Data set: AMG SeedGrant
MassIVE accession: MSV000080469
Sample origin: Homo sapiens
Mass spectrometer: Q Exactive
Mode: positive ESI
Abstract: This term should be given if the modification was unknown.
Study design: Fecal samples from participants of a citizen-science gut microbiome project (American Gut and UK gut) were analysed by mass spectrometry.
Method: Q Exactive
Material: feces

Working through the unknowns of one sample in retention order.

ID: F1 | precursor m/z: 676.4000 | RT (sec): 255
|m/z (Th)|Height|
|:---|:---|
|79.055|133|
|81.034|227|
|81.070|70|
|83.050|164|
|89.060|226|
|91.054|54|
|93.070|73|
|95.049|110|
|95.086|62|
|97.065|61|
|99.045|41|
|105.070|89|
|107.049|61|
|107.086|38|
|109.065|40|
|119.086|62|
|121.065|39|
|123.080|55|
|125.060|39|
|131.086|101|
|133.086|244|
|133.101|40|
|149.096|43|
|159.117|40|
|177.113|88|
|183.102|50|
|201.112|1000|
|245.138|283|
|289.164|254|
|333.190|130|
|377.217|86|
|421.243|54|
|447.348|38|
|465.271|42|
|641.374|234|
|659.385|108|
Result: By mass alone: 131.086 C10H11+, 123.080 C8H11O+, 119.086 C9H11+, 107.049 C7H7O+, 105.070 C8H9+, 97.065 C6H9O+, 95.086 C7H11+, 95.049 C6H7O+, 93.070 C7H9+, 91.054 C7H7+, 89.060 C4H9O2+, 83.050 C5H7O+, 81.070 C6H9+, 81.034 C5H5O+, 79.055 C6H7+. Commonly read as 89.060 (polyethylene glycol unit), though other structures fit. No confident formula. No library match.

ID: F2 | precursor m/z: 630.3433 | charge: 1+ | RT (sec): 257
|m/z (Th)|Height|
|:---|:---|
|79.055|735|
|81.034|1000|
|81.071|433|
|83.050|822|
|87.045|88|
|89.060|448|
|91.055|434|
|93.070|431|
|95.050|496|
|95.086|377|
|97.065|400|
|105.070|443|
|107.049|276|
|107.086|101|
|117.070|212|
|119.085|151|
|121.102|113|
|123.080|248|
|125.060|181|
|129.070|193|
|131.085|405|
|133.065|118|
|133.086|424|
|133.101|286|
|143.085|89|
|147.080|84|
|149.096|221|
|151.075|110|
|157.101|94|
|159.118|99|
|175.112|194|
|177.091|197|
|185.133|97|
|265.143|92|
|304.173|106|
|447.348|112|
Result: By mass alone: 157.101 C12H13+, 149.096 C10H13O+, 143.085 C11H11+, 131.085 C10H11+, 129.070 C10H9+, 125.060 C7H9O2+, 123.080 C8H11O+, 121.102 C9H13+, 119.085 C9H11+, 117.070 C9H9+, 107.086 C8H11+, 107.049 C7H7O+, 105.070 C8H9+, 97.065 C6H9O+, 95.086 C7H11+, 95.050 C6H7O+, 93.070 C7H9+, 91.055 C7H7+, 89.060 C4H9O2+, 83.050 C5H7O+, 81.071 C6H9+, 81.034 C5H5O+, 79.055 C6H7+. Commonly read as 91.055 (benzyl or tropylium), 89.060 (polyethylene glycol unit), though other structures fit. No confident formula. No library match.

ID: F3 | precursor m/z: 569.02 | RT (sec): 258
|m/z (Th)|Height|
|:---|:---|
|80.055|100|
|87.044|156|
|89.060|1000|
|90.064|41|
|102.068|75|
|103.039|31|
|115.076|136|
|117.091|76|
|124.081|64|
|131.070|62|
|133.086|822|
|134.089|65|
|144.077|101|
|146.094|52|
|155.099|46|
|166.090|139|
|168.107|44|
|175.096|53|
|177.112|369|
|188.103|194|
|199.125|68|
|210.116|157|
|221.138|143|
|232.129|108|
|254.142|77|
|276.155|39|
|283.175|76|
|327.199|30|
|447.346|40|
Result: By mass alone: 144.077 C5H10N3O2+, 131.070 C6H11O3+, 117.091 C6H13O2+, 115.076 C6H11O2+, 89.060 C4H9O2+, 87.044 C4H7O2+. Commonly read as 89.060 (polyethylene glycol unit), though other structures fit. No confident formula. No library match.

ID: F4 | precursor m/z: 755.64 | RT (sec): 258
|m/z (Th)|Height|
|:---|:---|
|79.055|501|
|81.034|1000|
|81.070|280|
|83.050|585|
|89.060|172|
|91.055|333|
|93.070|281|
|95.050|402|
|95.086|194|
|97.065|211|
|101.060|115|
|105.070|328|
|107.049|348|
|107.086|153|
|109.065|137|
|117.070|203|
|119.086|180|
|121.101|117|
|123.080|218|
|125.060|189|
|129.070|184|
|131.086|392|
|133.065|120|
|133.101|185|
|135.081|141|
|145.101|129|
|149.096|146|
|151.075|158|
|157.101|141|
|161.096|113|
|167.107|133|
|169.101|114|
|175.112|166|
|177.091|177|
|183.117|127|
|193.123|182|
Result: By mass alone: 169.101 C13H13+, 157.101 C12H13+, 149.096 C10H13O+, 145.101 C11H13+, 135.081 C9H11O+, 131.086 C10H11+, 129.070 C10H9+, 125.060 C7H9O2+, 123.080 C8H11O+, 121.101 C9H13+, 119.086 C9H11+, 117.070 C9H9+, 109.065 C7H9O+, 107.086 C8H11+, 107.049 C7H7O+, 105.070 C8H9+, 101.060 C5H9O2+, 97.065 C6H9O+, 95.086 C7H11+, 95.050 C6H7O+, 93.070 C7H9+, 91.055 C7H7+, 89.060 C4H9O2+, 83.050 C5H7O+, 81.070 C6H9+, 81.034 C5H5O+, 79.055 C6H7+. Commonly read as 91.055 (benzyl or tropylium), 89.060 (polyethylene glycol unit), though other structures fit. No confident formula. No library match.

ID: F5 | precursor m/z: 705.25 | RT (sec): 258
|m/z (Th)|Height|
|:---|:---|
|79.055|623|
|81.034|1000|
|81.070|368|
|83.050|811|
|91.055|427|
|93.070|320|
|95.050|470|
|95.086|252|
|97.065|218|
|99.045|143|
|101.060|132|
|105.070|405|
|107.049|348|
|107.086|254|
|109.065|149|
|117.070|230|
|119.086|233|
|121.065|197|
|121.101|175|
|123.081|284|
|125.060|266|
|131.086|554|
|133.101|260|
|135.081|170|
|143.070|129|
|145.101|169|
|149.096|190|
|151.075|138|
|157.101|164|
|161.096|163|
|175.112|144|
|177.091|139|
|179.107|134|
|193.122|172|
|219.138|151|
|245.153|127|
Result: By mass alone: 157.101 C12H13+, 149.096 C10H13O+, 145.101 C11H13+, 143.070 C7H11O3+, 135.081 C9H11O+, 131.086 C10H11+, 125.060 C7H9O2+, 123.081 C8H11O+, 121.101 C9H13+, 121.065 C8H9O+, 119.086 C9H11+, 117.070 C9H9+, 109.065 C7H9O+, 107.086 C8H11+, 107.049 C7H7O+, 105.070 C8H9+, 101.060 C5H9O2+, 99.045 C5H7O2+, 97.065 C6H9O+, 95.086 C7H11+, 95.050 C6H7O+, 93.070 C7H9+, 91.055 C7H7+, 83.050 C5H7O+, 81.070 C6H9+, 81.034 C5H5O+, 79.055 C6H7+. Commonly read as 91.055 (benzyl or tropylium), though other structures fit. No confident formula. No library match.

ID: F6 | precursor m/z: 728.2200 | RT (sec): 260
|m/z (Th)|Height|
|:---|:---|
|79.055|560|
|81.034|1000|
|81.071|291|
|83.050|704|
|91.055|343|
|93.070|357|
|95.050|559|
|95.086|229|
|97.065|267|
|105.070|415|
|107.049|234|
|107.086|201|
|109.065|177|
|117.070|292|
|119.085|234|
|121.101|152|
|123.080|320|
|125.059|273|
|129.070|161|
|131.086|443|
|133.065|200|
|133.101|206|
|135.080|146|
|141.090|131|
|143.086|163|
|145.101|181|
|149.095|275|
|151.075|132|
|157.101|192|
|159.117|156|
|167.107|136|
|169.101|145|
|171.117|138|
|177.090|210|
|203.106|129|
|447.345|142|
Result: By mass alone: 171.117 C13H15+, 169.101 C13H13+, 159.117 C12H15+, 157.101 C12H13+, 145.101 C11H13+, 143.086 C11H11+, 135.080 C9H11O+, 131.086 C10H11+, 129.070 C10H9+, 123.080 C8H11O+, 121.101 C9H13+, 119.085 C9H11+, 117.070 C9H9+, 109.065 C7H9O+, 107.086 C8H11+, 107.049 C7H7O+, 105.070 C8H9+, 97.065 C6H9O+, 95.086 C7H11+, 95.050 C6H7O+, 93.070 C7H9+, 91.055 C7H7+, 83.050 C5H7O+, 81.071 C6H9+, 81.034 C5H5O+, 79.055 C6H7+. Commonly read as 91.055 (benzyl or tropylium), though other structures fit. No confident formula. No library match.

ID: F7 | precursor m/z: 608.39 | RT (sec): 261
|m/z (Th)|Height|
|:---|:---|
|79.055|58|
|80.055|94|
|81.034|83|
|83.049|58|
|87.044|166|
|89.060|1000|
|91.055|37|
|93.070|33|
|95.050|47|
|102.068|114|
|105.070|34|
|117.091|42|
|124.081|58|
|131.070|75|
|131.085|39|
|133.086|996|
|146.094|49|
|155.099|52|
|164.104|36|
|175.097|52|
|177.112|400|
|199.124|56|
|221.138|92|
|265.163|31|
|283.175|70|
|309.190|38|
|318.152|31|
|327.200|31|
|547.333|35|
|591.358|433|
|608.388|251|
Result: By mass alone: 131.070 C6H11O3+, 89.060 C4H9O2+, 87.044 C4H7O2+, 83.049 C5H7O+, 81.034 C5H5O+, 79.055 C6H7+. Commonly read as 89.060 (polyethylene glycol unit), though other structures fit. No confident formula. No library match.

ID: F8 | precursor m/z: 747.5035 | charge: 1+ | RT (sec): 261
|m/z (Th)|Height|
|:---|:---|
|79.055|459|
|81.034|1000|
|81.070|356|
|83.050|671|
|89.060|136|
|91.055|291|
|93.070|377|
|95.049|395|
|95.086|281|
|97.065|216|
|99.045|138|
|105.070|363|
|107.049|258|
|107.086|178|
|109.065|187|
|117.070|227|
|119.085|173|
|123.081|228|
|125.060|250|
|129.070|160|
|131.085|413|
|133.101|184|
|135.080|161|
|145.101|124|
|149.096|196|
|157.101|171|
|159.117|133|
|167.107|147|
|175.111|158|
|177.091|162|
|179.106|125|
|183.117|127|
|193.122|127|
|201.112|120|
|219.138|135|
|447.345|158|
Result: By mass alone: 159.117 C12H15+, 157.101 C12H13+, 149.096 C10H13O+, 145.101 C11H13+, 135.080 C9H11O+, 131.085 C10H11+, 129.070 C10H9+, 125.060 C7H9O2+, 123.081 C8H11O+, 119.085 C9H11+, 117.070 C9H9+, 109.065 C7H9O+, 107.086 C8H11+, 107.049 C7H7O+, 105.070 C8H9+, 99.045 C5H7O2+, 97.065 C6H9O+, 95.086 C7H11+, 95.049 C6H7O+, 93.070 C7H9+, 91.055 C7H7+, 89.060 C4H9O2+, 83.050 C5H7O+, 81.070 C6H9+, 81.034 C5H5O+, 79.055 C6H7+. Commonly read as 91.055 (benzyl or tropylium), though other structures fit. No confident formula. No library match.

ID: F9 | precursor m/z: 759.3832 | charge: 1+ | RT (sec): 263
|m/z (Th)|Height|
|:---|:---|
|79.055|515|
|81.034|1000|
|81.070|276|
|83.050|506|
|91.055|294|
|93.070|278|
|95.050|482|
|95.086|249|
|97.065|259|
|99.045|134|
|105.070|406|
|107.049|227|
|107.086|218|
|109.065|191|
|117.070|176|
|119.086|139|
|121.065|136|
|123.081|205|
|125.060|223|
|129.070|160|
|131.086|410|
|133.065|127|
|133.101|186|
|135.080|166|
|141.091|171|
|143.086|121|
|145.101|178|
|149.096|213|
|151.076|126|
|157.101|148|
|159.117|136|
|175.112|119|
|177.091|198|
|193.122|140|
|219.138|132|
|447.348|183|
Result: By mass alone: 159.117 C12H15+, 157.101 C12H13+, 151.076 C9H11O2+, 149.096 C10H13O+, 145.101 C11H13+, 143.086 C11H11+, 141.091 C8H13O2+, 135.080 C9H11O+, 131.086 C10H11+, 129.070 C10H9+, 125.060 C7H9O2+, 123.081 C8H11O+, 121.065 C8H9O+, 119.086 C9H11+, 117.070 C9H9+, 109.065 C7H9O+, 107.086 C8H11+, 107.049 C7H7O+, 105.070 C8H9+, 99.045 C5H7O2+, 97.065 C6H9O+, 95.086 C7H11+, 95.050 C6H7O+, 93.070 C7H9+, 91.055 C7H7+, 83.050 C5H7O+, 81.070 C6H9+, 81.034 C5H5O+, 79.055 C6H7+. Commonly read as 91.055 (benzyl or tropylium), though other structures fit. No confident formula. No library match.

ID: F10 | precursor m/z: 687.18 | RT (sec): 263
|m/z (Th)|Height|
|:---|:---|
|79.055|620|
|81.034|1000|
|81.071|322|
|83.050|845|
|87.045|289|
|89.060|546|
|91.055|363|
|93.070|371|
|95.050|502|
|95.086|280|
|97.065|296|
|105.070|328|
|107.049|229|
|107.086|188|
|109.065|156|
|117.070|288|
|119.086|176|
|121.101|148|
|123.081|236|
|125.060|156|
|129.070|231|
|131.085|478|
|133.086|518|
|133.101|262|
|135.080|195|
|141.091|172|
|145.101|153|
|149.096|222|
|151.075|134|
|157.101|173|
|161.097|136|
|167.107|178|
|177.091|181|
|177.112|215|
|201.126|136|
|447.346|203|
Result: By mass alone: 157.101 C12H13+, 149.096 C10H13O+, 145.101 C11H13+, 141.091 C8H13O2+, 135.080 C9H11O+, 131.085 C10H11+, 129.070 C10H9+, 125.060 C7H9O2+, 123.081 C8H11O+, 121.101 C9H13+, 119.086 C9H11+, 117.070 C9H9+, 109.065 C7H9O+, 107.086 C8H11+, 107.049 C7H7O+, 105.070 C8H9+, 97.065 C6H9O+, 95.086 C7H11+, 95.050 C6H7O+, 93.070 C7H9+, 91.055 C7H7+, 89.060 C4H9O2+, 87.045 C4H7O2+, 83.050 C5H7O+, 81.034 C5H5O+, 79.055 C6H7+. Commonly read as 91.055 (benzyl or tropylium), 89.060 (polyethylene glycol unit), though other structures fit. No confident formula. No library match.

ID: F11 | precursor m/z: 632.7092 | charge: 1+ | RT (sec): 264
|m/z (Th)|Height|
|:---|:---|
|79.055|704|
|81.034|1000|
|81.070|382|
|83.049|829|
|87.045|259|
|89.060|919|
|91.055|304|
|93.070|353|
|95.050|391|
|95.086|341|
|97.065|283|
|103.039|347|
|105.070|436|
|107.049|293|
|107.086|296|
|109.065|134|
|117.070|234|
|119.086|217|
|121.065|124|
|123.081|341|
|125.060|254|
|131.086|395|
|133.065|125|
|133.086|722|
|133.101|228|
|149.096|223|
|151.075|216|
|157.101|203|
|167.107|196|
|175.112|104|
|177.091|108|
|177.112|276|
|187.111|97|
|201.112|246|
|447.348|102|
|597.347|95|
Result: By mass alone: 157.101 C12H13+, 149.096 C10H13O+, 131.086 C10H11+, 125.060 C7H9O2+, 123.081 C8H11O+, 121.065 C8H9O+, 119.086 C9H11+, 117.070 C9H9+, 109.065 C7H9O+, 107.086 C8H11+, 107.049 C7H7O+, 105.070 C8H9+, 103.039 C4H7O3+, 97.065 C6H9O+, 95.086 C7H11+, 95.050 C6H7O+, 93.070 C7H9+, 91.055 C7H7+, 89.060 C4H9O2+, 87.045 C4H7O2+, 83.049 C5H7O+, 81.070 C6H9+, 81.034 C5H5O+, 79.055 C6H7+. Commonly read as 91.055 (benzyl or tropylium), 89.060 (polyethylene glycol unit), though other structures fit. No confident formula. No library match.

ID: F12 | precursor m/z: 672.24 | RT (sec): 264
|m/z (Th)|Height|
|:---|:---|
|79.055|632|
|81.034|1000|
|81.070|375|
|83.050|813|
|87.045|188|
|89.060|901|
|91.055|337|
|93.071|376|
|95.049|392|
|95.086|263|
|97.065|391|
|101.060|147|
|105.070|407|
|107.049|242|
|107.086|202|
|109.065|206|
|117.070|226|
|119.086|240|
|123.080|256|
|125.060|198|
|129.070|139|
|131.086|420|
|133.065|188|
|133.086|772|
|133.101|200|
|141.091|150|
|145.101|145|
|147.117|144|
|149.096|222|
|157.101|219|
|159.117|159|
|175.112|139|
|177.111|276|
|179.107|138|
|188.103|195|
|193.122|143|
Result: By mass alone: 159.117 C12H15+, 157.101 C12H13+, 149.096 C10H13O+, 147.117 C11H15+, 145.101 C11H13+, 141.091 C8H13O2+, 131.086 C10H11+, 129.070 C10H9+, 125.060 C7H9O2+, 123.080 C8H11O+, 119.086 C9H11+, 117.070 C9H9+, 109.065 C7H9O+, 107.086 C8H11+, 107.049 C7H7O+, 105.070 C8H9+, 101.060 C5H9O2+, 97.065 C6H9O+, 95.086 C7H11+, 95.049 C6H7O+, 93.071 C7H9+, 91.055 C7H7+, 89.060 C4H9O2+, 87.045 C4H7O2+, 83.050 C5H7O+, 81.070 C6H9+, 81.034 C5H5O+, 79.055 C6H7+. Commonly read as 91.055 (benzyl or tropylium), 89.060 (polyethylene glycol unit), though other structures fit. No confident formula. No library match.

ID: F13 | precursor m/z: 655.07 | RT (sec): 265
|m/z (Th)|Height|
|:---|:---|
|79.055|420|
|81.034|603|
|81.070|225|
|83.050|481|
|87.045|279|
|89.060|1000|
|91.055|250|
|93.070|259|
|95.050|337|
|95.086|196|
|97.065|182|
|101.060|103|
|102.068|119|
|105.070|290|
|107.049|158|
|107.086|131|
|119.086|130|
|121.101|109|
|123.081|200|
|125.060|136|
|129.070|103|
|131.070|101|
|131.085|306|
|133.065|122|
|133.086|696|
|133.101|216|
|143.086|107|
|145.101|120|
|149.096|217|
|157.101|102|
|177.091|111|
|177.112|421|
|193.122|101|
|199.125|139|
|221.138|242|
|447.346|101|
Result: By mass alone: 157.101 C12H13+, 149.096 C10H13O+, 145.101 C11H13+, 143.086 C11H11+, 131.085 C10H11+, 131.070 C6H11O3+, 129.070 C10H9+, 125.060 C7H9O2+, 123.081 C8H11O+, 121.101 C9H13+, 119.086 C9H11+, 107.086 C8H11+, 107.049 C7H7O+, 105.070 C8H9+, 101.060 C5H9O2+, 97.065 C6H9O+, 95.086 C7H11+, 95.050 C6H7O+, 93.070 C7H9+, 91.055 C7H7+, 89.060 C4H9O2+, 87.045 C4H7O2+, 83.050 C5H7O+, 81.070 C6H9+, 81.034 C5H5O+, 79.055 C6H7+. Commonly read as 91.055 (benzyl or tropylium), 89.060 (polyethylene glycol unit), though other structures fit. No confident formula. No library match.

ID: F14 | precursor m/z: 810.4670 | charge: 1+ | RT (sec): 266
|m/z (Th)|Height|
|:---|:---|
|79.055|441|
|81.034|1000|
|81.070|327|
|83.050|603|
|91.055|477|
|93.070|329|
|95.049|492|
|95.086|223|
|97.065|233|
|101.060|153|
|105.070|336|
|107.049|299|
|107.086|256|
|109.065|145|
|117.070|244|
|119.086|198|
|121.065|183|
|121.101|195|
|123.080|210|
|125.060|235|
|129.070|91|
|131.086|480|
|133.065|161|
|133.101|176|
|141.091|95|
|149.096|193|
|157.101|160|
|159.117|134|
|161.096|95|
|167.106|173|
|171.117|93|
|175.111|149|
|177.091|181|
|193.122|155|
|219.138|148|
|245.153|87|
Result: By mass alone: 171.117 C13H15+, 159.117 C12H15+, 157.101 C12H13+, 149.096 C10H13O+, 141.091 C8H13O2+, 131.086 C10H11+, 129.070 C10H9+, 125.060 C7H9O2+, 123.080 C8H11O+, 121.101 C9H13+, 121.065 C8H9O+, 119.086 C9H11+, 117.070 C9H9+, 109.065 C7H9O+, 107.086 C8H11+, 107.049 C7H7O+, 105.070 C8H9+, 101.060 C5H9O2+, 97.065 C6H9O+, 95.086 C7H11+, 95.049 C6H7O+, 93.070 C7H9+, 91.055 C7H7+, 83.050 C5H7O+, 81.070 C6H9+, 81.034 C5H5O+, 79.055 C6H7+. Commonly read as 91.055 (benzyl or tropylium), though other structures fit. No confident formula. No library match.

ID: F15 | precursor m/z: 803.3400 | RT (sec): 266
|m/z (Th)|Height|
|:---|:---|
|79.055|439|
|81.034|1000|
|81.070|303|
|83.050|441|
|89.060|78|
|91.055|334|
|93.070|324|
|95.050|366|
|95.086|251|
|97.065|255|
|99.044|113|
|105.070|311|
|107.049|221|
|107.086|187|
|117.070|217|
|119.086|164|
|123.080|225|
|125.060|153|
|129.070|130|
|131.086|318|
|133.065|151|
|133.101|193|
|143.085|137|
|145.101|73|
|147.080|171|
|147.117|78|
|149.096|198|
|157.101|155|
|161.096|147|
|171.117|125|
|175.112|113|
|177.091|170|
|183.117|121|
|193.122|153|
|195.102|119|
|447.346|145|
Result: By mass alone: 171.117 C13H15+, 157.101 C12H13+, 149.096 C10H13O+, 147.117 C11H15+, 145.101 C11H13+, 143.085 C11H11+, 131.086 C10H11+, 129.070 C10H9+, 125.060 C7H9O2+, 123.080 C8H11O+, 119.086 C9H11+, 117.070 C9H9+, 107.086 C8H11+, 107.049 C7H7O+, 105.070 C8H9+, 99.044 C5H7O2+, 97.065 C6H9O+, 95.086 C7H11+, 95.050 C6H7O+, 93.070 C7H9+, 91.055 C7H7+, 89.060 C4H9O2+, 83.050 C5H7O+, 81.070 C6H9+, 81.034 C5H5O+, 79.055 C6H7+. Commonly read as 91.055 (benzyl or tropylium), though other structures fit. No confident formula. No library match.

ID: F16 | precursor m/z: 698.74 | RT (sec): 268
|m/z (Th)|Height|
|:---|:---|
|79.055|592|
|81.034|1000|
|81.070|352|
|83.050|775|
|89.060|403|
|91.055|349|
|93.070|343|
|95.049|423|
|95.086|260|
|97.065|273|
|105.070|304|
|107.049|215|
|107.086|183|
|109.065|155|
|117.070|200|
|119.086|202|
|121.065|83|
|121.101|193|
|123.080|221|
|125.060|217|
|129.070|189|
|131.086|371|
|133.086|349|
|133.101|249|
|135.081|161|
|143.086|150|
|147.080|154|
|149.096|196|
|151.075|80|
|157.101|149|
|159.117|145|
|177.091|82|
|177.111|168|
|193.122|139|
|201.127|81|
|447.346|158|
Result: By mass alone: 159.117 C12H15+, 157.101 C12H13+, 149.096 C10H13O+, 143.086 C11H11+, 135.081 C9H11O+, 131.086 C10H11+, 129.070 C10H9+, 125.060 C7H9O2+, 123.080 C8H11O+, 121.101 C9H13+, 121.065 C8H9O+, 119.086 C9H11+, 117.070 C9H9+, 109.065 C7H9O+, 107.086 C8H11+, 107.049 C7H7O+, 105.070 C8H9+, 97.065 C6H9O+, 95.086 C7H11+, 95.049 C6H7O+, 93.070 C7H9+, 91.055 C7H7+, 89.060 C4H9O2+, 83.050 C5H7O+, 81.070 C6H9+, 81.034 C5H5O+, 79.055 C6H7+. Commonly read as 91.055 (benzyl or tropylium), 89.060 (polyethylene glycol unit), though other structures fit. No confident formula. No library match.
